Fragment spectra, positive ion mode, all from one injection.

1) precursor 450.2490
450.2491 <100> (C24H36NO7+ (precursor)); 230.0304 <50>
191.1799 <41>; 248.0401 <40>
202.0347 <40> (C7H8NO6+); 432.2392 <38>
205.1954 <36> (C15H25+); 204.0495 <33> (C7H10NO6+)
184.0240 <28> (C7H6NO5+); 124.0018 <27>
246.0612 <20>; 149.1327 <19> (C11H17+)
260.0757 <17> (C10H14NO7+); 200.0557 <16> (C8H10NO5+)
Call: Likely formula C24H35NO7 ([M+H]+, ion C24H36NO7+). Confidence 0.84. Retention time: 311 s.

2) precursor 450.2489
450.2490 <100> (C24H36NO7+ (precursor)); 230.0289 <71> (C8H8NO7+)
432.2397 <59>; 202.0348 <58> (C7H8NO6+)
184.0238 <56> (C7H6NO5+); 191.1796 <56> (C14H23+)
248.0395 <55>; 204.0491 <43> (C7H10NO6+)
124.0017 <41>; 149.1312 <36> (C11H17+)
135.1166 <35> (C10H15+); 205.1941 <34> (C15H25+)
260.0774 <26>; 350.1601 <24> (C18H24NO6+)
Call: Likely formula C24H35NO7 ([M+H]+, ion C24H36NO7+). Confidence 0.84. Retention time: 315 s.

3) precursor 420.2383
420.2387 <100> (C23H34NO6+ (precursor)); 191.1807 <53>
154.0132 <52> (C6H4NO4+); 218.0299 <49>
174.0404 <48>; 150.0547 <47> (C8H8NO2+)
205.1967 <44>; 402.2276 <39> (C23H32NO5+ (loss of H2O))
170.0439 <33> (C7H8NO4+); 200.0179 <33> (C7H6NO6+)
216.0502 <33> (C8H10NO6+); 107.0859 <30> (C8H11+)
230.0685 <25>; 149.1329 <22> (C11H17+)
Call: Tentative composition C23H34NO6+. Confidence 0.54. Retention time: 322 s.

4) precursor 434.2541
434.2545 <100> (C24H36NO6+ (precursor)); 168.0302 <44>
214.0338 <41> (C8H8NO6+); 232.0457 <40>
416.2431 <38> (C24H34NO5+ (loss of H2O)); 186.0388 <38> (C7H8NO5+)
188.0554 <35> (C7H10NO5+); 191.1784 <32> (C14H23+)
205.1948 <27> (C15H25+); 184.0598 <25> (C8H10NO4+)
149.1318 <23> (C11H17+); 230.0659 <18> (C9H12NO6+)
244.0821 <16>; 124.0021 <15>
Call: Likely formula C24H35NO6 ([M+H]+, ion C24H36NO6+). Confidence 0.79. Retention time: 326 s.

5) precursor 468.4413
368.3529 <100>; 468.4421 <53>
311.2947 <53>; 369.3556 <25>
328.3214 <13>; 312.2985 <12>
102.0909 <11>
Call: Composition C29H58NO3+; not identified further. Retention time: 330 s.

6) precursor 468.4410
368.3524 <100> (C23H46NO2+); 311.2943 <62> (C20H39O2+)
468.4410 <50> (C29H58NO3+ (precursor)); 369.3551 <25>
312.2981 <15>; 328.3216 <14>
102.0908 <12> (C5H12NO+); 123.1166 <4> (C9H15+)
Call: Tentatively CCCCCCCCCCCCCCCCCC(=O)OCCN1C(C)(C)CC(O)CC1(C)C or a related isomer (C29H57NO3, [M+H]+). Confidence 0.63. Retention time: 332 s.
Possible structures for C29H57NO3 [M+H]+ (probability): CCCCCCCCCCCCCCCCCC(=O)OCCN1C(C)(C)CC(O)CC1(C)C 0.63; other 0.37

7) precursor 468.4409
368.3526 <100> (C23H46NO2+); 311.2943 <66> (C20H39O2+)
468.4414 <52> (C29H58NO3+ (precursor)); 369.3564 <23>
328.3217 <21>; 312.2966 <16>
102.0918 <8> (C5H12NO+); 370.3538 <5>
Call: Tentatively CCCCCCCCCCCCCCCCCC(=O)OCCN1C(C)(C)CC(O)CC1(C)C or a related isomer (C29H57NO3, [M+H]+). Confidence 0.62. Retention time: 334 s.
Possible structures for C29H57NO3 [M+H]+ (probability): CCCCCCCCCCCCCCCCCC(=O)OCCN1C(C)(C)CC(O)CC1(C)C 0.62; other 0.38

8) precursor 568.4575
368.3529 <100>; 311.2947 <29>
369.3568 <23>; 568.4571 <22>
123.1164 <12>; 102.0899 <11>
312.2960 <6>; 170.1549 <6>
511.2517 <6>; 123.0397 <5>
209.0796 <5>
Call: Tentative composition C33H62NO6+. This scan alone may not settle the call. Retention time: 339 s.

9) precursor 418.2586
418.2588 <100> (C24H36NO5+ (precursor)); 198.0394 <91> (C8H8NO5+)
196.0602 <60> (C9H10NO4+); 180.0287 <50> (C8H6NO4+)
205.1954 <42> (C15H25+); 210.0755 <41> (C10H12NO4+)
191.1798 <40> (C14H23+); 400.2483 <39> (C24H34NO4+ (loss of H2O))
172.0600 <32> (C7H10NO4+); 84.0444 <31> (C4H6NO+)
154.0493 <30> (C7H8NO3+); 149.1320 <26> (C11H17+)
135.1163 <21> (C10H15+); 216.0510 <21>
Call: Likely formula C24H35NO5 ([M+H]+, ion C24H36NO5+). Confidence 0.81. Retention time: 341 s.
Possible structures for C24H35NO5 [M+H]+ (probability): CC=C(C)C1CCC2CC(C)CC(C)C2C1C(O)=C1C(=O)NC(CCC(=O)O)C1=O (in silico) 0.10; other 0.90

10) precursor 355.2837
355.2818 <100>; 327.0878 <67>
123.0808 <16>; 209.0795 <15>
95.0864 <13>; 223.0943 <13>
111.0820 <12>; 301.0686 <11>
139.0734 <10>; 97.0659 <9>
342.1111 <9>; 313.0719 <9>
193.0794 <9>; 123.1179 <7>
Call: Tentative composition C21H39O4+. Retention time: 344 s.

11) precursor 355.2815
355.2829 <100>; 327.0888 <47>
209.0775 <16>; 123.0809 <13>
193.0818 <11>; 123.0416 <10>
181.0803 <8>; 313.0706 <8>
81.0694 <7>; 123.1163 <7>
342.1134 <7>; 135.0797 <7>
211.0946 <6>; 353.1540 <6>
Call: By mass alone: 123.1163 C9H15+, 81.0694 C6H9+. Retention time: 351 s.

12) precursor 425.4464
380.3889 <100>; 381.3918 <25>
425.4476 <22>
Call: Candidate ion formulas, none certain: C27H57N2O+, score 0.42. Retention time: 356 s.

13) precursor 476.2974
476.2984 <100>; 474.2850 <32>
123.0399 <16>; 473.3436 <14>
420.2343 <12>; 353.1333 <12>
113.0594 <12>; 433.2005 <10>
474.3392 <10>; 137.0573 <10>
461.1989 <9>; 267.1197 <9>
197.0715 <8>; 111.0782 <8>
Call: Tentative composition C25H43NNaO6+. This scan alone may not settle the call. Retention time: 357 s.

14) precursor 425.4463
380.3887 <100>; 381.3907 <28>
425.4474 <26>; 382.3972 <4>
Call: Candidate ion formulas, none certain: C27H57N2O+, score 0.23. Retention time: 359 s.

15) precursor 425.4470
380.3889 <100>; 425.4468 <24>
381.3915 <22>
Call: Neutral losses: C2H7N to 380.3889. Candidate ion formulas, none certain: C27H57N2O+, score 0.22. Retention time: 361 s.

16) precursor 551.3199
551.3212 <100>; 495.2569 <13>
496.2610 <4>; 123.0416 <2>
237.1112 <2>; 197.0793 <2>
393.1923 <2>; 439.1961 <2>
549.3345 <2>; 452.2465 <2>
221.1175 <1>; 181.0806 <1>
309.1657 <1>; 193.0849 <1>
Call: Neutral losses: C4H8 to 495.2569. Retention time: 370 s.

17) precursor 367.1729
123.0407 <100>; 237.1090 <72> (C11H18NaO4+)
209.0806 <59>; 365.1591 <55>
367.1716 <54> (C17H28NaO7+ (precursor)); 123.0793 <53> (C8H11O+)
179.0722 <52>; 177.0875 <50> (C9H14NaO2+)
163.0727 <42> (C8H12NaO2+); 179.1067 <41> (C11H15O2+)
295.1540 <40> (C16H23O5+ (loss of CH5NaO2)); 309.1683 <38> (C17H25O5+ (loss of H3NaO2))
165.0523 <34> (C7H10NaO3+); 284.2935 <33>
Call: Tentative composition C17H28NaO7+. This spectrum alone may not be enough to confirm it. Confidence 0.65. Retention time: 372 s.

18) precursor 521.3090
521.3093 <100> (C27H46NaO8+ (precursor)); 465.2465 <13> (C23H38NaO8+ (loss of C4H8))
466.2500 <4>; 391.1725 <1> (C19H28NaO7+)
409.1819 <1> (C19H30NaO8+); 467.2538 <1>
447.2354 <1> (C23H36NaO7+ (loss of C4H10O)); 347.1823 <1> (C18H28NaO5+)
Call: Likely formula C27H46O8 ([M+Na]+, ion C27H46NaO8+). Confidence 0.85. Retention time: 379 s.

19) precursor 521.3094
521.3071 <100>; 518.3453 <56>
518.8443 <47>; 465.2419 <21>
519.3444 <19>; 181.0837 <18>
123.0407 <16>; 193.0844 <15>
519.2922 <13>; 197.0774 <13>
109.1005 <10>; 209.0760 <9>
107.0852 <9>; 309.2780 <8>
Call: Composition C27H46NaO8+; not identified further. This scan alone may not settle the call. Retention time: 381 s.

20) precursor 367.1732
237.1094 <100> (C11H18NaO4+); 123.0405 <84>
193.0824 <60> (C9H14NaO3+); 367.1732 <58> (C17H28NaO7+ (precursor))
209.0790 <45>; 284.2987 <44>
137.0590 <40> (C8H9O2+); 121.0615 <38> (C6H10NaO+)
179.0681 <38> (C8H12NaO3+); 181.0817 <36>
365.1950 <34>; 109.1011 <32> (C8H13+)
183.0643 <31> (C9H11O4+); 123.0803 <27> (C8H11O+)
Call: Tentative composition C17H28NaO7+. This spectrum alone may not be enough to confirm it. Confidence 0.55. Retention time: 381 s.

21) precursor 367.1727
237.1101 <100>; 123.0411 <52>
209.0783 <41>; 181.0835 <36> (C8H14NaO3+)
121.0642 <29> (C8H9O+); 123.0781 <27> (C6H12NaO+)
179.0698 <26> (C10H11O3+); 293.1306 <24>
135.1174 <24> (C10H15+); 365.1892 <23>
223.0928 <22> (C10H16NaO4+); 263.1263 <19> (C15H19O4+)
137.0561 <19> (C6H10NaO2+); 255.1232 <18>
Call: Tentative composition C17H28NaO7+. This spectrum alone may not be enough to confirm it. Confidence 0.68. Retention time: 389 s.

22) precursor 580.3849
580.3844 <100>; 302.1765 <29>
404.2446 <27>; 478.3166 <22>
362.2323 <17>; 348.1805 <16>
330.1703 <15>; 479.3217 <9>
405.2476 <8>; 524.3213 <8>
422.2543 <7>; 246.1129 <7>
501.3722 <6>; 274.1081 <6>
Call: Neutral losses: C4H8 to 524.3213. Retention time: 392 s.

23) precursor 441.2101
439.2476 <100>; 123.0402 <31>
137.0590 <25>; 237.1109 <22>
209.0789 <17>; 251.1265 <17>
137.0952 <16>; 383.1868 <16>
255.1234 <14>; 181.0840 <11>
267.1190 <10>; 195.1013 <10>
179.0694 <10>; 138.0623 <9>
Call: Composition C20H34NaO9+; not identified further. This scan alone may not settle the call. Retention time: 393 s.

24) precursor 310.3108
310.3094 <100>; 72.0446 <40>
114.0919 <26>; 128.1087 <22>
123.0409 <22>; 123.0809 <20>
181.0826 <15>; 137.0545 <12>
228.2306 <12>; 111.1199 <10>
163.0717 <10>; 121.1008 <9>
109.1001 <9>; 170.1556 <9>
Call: Tentative composition C20H40NO+. Retention time: 396 s.

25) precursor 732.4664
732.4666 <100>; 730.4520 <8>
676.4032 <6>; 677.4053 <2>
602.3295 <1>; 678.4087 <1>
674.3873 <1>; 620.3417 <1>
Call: Neutral losses: C4H8 to 676.4032. Candidate ion formulas, none certain: C41H66NO10+, score 0.09. Retention time: 397 s.

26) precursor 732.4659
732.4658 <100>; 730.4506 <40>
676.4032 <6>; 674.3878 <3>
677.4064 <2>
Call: Neutral losses: C4H8 to 676.4032. Candidate ion formulas, none certain: C34H71NO13P+, score 0.22. Retention time: 399 s.

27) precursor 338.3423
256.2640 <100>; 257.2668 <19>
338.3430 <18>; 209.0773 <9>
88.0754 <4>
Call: Composition C22H44NO+; not identified further. This scan alone may not settle the call. Retention time: 403 s.

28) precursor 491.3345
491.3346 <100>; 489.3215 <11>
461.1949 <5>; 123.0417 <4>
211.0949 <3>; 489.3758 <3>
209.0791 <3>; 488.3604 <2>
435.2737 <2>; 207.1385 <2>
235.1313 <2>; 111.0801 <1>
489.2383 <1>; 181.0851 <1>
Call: By mass alone: 111.0801 C7H11O+. Retention time: 404 s.

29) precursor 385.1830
255.1205 <100> (C11H20NaO5+); 123.0412 <58>
183.0637 <37> (C9H11O4+); 137.0551 <33>
121.0617 <33> (C6H10NaO+); 181.0828 <20> (C8H14NaO3+)
179.1058 <16> (C11H15O2+); 179.0660 <15>
256.1242 <14>; 195.0992 <14> (C9H16NaO3+)
123.0786 <14> (C6H12NaO+); 197.0768 <14>
237.1082 <11> (C11H18NaO4+); 138.0682 <11>
Call: Tentative composition C17H30NaO8+. Confidence 0.60. Retention time: 415 s.

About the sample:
Source: Mortierella alpina
Acquired on: impact HD
Preparation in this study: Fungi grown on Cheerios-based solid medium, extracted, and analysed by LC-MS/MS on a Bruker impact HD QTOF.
Medium: Cheerios-based medium
Material: fungal culture extract
Title: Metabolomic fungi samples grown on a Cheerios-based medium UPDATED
